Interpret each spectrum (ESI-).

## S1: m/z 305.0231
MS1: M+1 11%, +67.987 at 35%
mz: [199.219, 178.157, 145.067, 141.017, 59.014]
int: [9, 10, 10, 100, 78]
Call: Reads as salt cluster ion (C8H12O8Na3-). Confidence 0.96. RT 21.9 min. CE 30.

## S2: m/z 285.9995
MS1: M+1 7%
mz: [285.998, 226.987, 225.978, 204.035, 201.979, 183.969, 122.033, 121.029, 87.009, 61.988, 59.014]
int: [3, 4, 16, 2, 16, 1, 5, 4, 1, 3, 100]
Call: Neutral losses: C2H4O2 to 225.978. Tentative formulas, best first: C5H10N3O7P2-, score 0.26; C6H10ClN3O6P-, score 0.19; C7H10Cl2N3O5-, score 0.10. RT 21.9 min. CE 30.

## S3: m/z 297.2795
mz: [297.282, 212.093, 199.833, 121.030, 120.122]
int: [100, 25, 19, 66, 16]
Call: The ion is C19H37O2-. The spectrum may be mixed. RT 22.0 min. CE 30.

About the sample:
Organism or sample type: Caenorhabditis elegans
Instrument: Thermo Orbitrap ID-X Tribrid
Preparation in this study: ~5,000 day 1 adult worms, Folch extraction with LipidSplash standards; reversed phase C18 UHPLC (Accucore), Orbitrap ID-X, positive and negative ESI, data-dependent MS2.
Material: whole worms (day 1 adults)
Method: negative mode lipidomics, C18
Genotype: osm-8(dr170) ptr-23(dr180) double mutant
Medium: NGM plates with OP50, 51 mM NaCl
Time: day 1 adult
Project: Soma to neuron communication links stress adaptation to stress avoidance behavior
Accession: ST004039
